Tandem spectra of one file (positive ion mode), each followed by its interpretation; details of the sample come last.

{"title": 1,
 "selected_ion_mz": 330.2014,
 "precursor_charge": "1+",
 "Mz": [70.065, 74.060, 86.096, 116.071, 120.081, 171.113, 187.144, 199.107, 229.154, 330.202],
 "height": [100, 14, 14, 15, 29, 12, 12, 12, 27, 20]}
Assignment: [M+H]+ of C15H27N3O5; a weak lead is Ile-Thr-Pro, CCC(C)C(N)C(=O)NC(C(=O)N1CCCC1C(=O)O)C(C)O or something close to it. Class: Carboxylic acids and derivatives. (p = 0.51). tR 3.5 min.
Peak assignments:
  70.065: C4H8N+
  74.060: C3H8NO+
  86.096: C5H12N+
  116.071: C5H10NO2+
  120.081: C8H10N+
  171.113: C8H15N2O2+
  187.144: C9H19N2O2+
  199.107: C9H15N2O3+
  229.154: C11H21N2O3+
  330.202: precursor

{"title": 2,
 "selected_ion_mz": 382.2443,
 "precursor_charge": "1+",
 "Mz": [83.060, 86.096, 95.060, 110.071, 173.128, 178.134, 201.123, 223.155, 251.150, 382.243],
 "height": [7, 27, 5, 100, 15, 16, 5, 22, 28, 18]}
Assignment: [M+H]+ of C18H31N5O4; a weak lead is CCC(C)C(NC(=O)C(Cc1cnc[nH]1)NC(=O)C(N)CC(C)C)C(=O)O or something close to it. Class: Polypeptides. (p = 0.52). tR 3.5 min.
Peak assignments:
  83.060: C4H7N2+
  86.096: C5H12N+
  95.060: C5H7N2+
  110.071: C5H8N3+
  173.128: C8H17N2O2+
  178.134: C10H16N3+
  201.123: C9H17N2O3+
  223.155: C11H19N4O+
  251.150: C12H19N4O2+
  382.243: precursor

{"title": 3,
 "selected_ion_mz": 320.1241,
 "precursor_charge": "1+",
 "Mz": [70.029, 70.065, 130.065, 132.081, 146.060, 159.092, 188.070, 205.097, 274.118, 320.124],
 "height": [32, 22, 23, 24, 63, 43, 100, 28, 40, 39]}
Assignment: [M+H]+ of C15H17N3O5; a weak lead is NC(CC(=O)NC(Cc1c[nH]c2ccccc12)C(=O)O)C(=O)O or something close to it. Class: Carboxylic acids and derivatives. (p = 0.52). tR 3.5 min.
Peak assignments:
  70.029: C3H4NO+
  70.065: C4H8N+
  130.065: C9H8N+
  132.081: C9H10N+
  146.060: C9H8NO+
  159.092: C10H11N2+
  188.070: C11H10NO2+
  205.097: C11H13N2O2+
  274.118: C14H16N3O3+ (CH2O2 lost)
  320.124: precursor
Structure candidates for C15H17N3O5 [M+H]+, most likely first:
  NC(CC(=O)NC(Cc1c[nH]c2ccccc12)C(=O)O)C(=O)O, p=40%
  aspartyltryptophan, NC(CC(=O)O)C(=O)NC(Cc1c[nH]c2ccccc12)C(=O)O, p=21%
  not listed, p=39%

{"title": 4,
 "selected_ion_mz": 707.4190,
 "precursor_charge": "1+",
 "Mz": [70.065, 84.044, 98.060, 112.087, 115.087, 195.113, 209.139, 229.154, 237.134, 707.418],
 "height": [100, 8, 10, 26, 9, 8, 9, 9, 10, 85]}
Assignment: Low-mass fragments fit 115.087 C5H11N2O+, 112.087 C5H10N3+, 98.060 C5H8NO+, 84.044 C4H6NO+, 70.065 C4H8N+. Ranked ion formulas (unconfirmed): C40H59N4O5S+ (score 0.12, explains 100%); C36H59N4O10+ (score 0.11, explains 100%). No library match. tR 3.5 min.

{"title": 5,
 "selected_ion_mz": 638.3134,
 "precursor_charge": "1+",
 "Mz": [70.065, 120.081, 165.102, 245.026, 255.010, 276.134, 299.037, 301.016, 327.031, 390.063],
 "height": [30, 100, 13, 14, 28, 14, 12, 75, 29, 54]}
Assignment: Low-mass fragments fit 165.102 C9H13N2O+, 120.081 C8H10N+, 70.065 C4H8N+. No formula scored well. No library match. tR 3.5 min.

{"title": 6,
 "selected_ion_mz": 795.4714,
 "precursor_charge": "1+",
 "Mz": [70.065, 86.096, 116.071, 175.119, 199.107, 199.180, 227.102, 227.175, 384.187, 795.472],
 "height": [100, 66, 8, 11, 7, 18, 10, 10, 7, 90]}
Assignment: Ion formula probably C36H63N10O10+. This scan alone may not settle the call. (p = 0.77). tR 3.5 min.
Peak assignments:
  70.065: C4H8N+
  86.096: C5H12N+
  116.071: C5H10NO2+
  175.119: C6H15N4O2+
  199.107: C9H15N2O3+
  199.180: C11H23N2O+
  227.102: C10H15N2O4+
  227.175: C12H23N2O2+
  795.472: precursor

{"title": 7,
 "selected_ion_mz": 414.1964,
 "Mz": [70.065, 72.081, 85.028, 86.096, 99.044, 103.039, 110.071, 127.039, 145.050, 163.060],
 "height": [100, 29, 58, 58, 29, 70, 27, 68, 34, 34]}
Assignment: Low-mass fragments fit 163.060 C6H11O5+, 145.050 C6H9O4+, 127.039 C6H7O3+, 110.071 C5H8N3+, 103.039 C4H7O3+, 99.044 C5H7O2+, 86.096 C5H12N+, 85.028 C4H5O2+, 72.081 C4H10N+, 70.065 C4H8N+. No formula scored well. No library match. tR 3.5 min.

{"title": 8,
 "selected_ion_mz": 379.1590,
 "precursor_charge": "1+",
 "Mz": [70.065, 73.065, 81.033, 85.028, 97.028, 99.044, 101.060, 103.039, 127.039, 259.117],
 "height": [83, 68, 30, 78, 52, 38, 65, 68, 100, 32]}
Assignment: Low-mass fragments fit 127.039 C6H7O3+, 103.039 C4H7O3+, 101.060 C5H9O2+, 99.044 C5H7O2+, 97.028 C5H5O2+, 85.028 C4H5O2+, 81.033 C5H5O+, 73.065 C4H9O+, 70.065 C4H8N+. No formula scored well. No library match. tR 3.5 min.

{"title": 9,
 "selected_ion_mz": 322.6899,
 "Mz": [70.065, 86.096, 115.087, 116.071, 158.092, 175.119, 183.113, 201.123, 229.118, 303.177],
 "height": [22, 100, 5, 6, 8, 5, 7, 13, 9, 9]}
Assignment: Low-mass fragments fit 116.071 C5H10NO2+, 86.096 C5H12N+, 70.065 C4H8N+. No formula scored well. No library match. tR 3.5 min.

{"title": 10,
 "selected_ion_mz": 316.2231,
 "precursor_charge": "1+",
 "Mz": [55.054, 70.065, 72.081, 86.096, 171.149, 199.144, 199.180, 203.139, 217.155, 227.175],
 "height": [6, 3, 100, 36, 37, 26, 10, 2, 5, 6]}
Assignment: [M+H]+ of C15H29N3O4; probably CC(C)C(N)C(=O)NC(C(=O)NC(C(=O)O)C(C)C)C(C)C or a near isomer. Class: Polypeptides. (p = 0.70). tR 3.5 min.
Peak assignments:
  55.054: C4H7+
  72.081: C4H10N+
  86.096: C5H12N+
  171.149: C9H19N2O+
  199.144: C10H19N2O2+
  199.180: C11H23N2O+
  217.155: C10H21N2O3+ (C5H9NO lost)
  227.175: C12H23N2O2+ (C3H7NO2 lost)
Structure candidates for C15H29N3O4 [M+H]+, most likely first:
  CC(C)C(N)C(=O)NC(C(=O)NC(C(=O)O)C(C)C)C(C)C, p=70%
  not listed, p=30%

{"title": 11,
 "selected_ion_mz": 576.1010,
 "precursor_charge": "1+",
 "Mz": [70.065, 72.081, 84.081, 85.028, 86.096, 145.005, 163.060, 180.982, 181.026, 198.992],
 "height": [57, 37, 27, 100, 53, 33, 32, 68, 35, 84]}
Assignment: Low-mass fragments fit 86.096 C5H12N+, 85.028 C4H5O2+, 84.081 C5H10N+, 72.081 C4H10N+, 70.065 C4H8N+. No formula scored well. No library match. tR 3.6 min.

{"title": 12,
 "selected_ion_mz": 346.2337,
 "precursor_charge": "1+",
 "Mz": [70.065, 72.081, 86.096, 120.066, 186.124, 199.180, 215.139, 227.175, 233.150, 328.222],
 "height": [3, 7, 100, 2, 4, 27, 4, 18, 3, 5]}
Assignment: [M+H]+ of C16H31N3O5; a weak lead is Leu-Leu-Thr, CC(C)CC(N)C(=O)NC(CC(C)C)C(=O)NC(C(=O)O)C(C)O or something close to it. Class: Polypeptides. (p = 0.50). tR 3.6 min.
Peak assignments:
  72.081: C4H10N+
  86.096: C5H12N+
  199.180: C11H23N2O+
  215.139: C10H19N2O3+
  227.175: C12H23N2O2+
  328.222: C16H30N3O4+ (H2O lost)

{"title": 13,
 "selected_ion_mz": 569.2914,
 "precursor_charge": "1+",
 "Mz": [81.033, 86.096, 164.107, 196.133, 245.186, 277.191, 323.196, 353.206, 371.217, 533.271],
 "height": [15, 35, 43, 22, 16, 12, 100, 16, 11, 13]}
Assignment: Neutral losses: 2 H2O to 533.271, C12H20O10 to 245.186. Low-mass fragments fit 164.107 C10H14NO+, 86.096 C5H12N+, 81.033 C5H5O+. No formula scored well. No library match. tR 3.6 min.

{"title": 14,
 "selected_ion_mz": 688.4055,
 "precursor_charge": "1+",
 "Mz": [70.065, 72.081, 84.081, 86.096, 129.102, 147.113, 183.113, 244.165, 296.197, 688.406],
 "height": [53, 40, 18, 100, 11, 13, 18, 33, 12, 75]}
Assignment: Ion formula probably C31H58N7O8S+. (p = 0.71). tR 3.6 min.
Peak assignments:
  70.065: C4H8N+
  72.081: C4H10N+
  84.081: C5H10N+
  86.096: C5H12N+
  129.102: C6H13N2O+
  147.113: C6H15N2O2+
  183.113: C9H15N2O2+
  244.165: C11H22N3O3+
  296.197: C15H26N3O3+
  688.406: precursor
Structure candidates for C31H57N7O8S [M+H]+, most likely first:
  CCC(C)C(NC(=O)C(NC(=O)C(N)C(C)C)C(C)O)C(=O)NC(CCSC)C(=O)N1CCCC1C(=O)NC(CCCCN)C(=O)O, p=21%
  not listed, p=79%

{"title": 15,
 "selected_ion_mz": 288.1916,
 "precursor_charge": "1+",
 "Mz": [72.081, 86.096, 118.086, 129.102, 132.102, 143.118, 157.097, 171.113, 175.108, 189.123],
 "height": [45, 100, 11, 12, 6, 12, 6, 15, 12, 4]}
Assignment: [M+H]+ of C13H25N3O4; a weak lead is Ile-Gly-Val, CCC(C)C(N)C(=O)NCC(=O)NC(C(=O)O)C(C)C or something close to it. Class: Polypeptides. (p = 0.56). tR 3.6 min.
Peak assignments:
  72.081: C4H10N+
  86.096: C5H12N+
  118.086: C5H12NO2+
  129.102: C6H13N2O+
  132.102: C6H14NO2+
  143.118: C7H15N2O+
  157.097: C7H13N2O2+
  171.113: C8H15N2O2+
  175.108: C7H15N2O3+
  189.123: C8H17N2O3+ (C5H9NO lost)
Structure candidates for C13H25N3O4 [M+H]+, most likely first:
  Ile-Gly-Val, CCC(C)C(N)C(=O)NCC(=O)NC(C(=O)O)C(C)C, p=56%
  Leu-Gly-Val, CC(C)CC(N)C(=O)NCC(=O)NC(C(=O)O)C(C)C, p=6%
  not listed, p=38%

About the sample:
Organism or sample type: Mus musculus
Mass spectrometer: Q Exactive
This injection: material: cecum; extract: 70% methanol
Dataset: BAAT knockout mouse metabolome
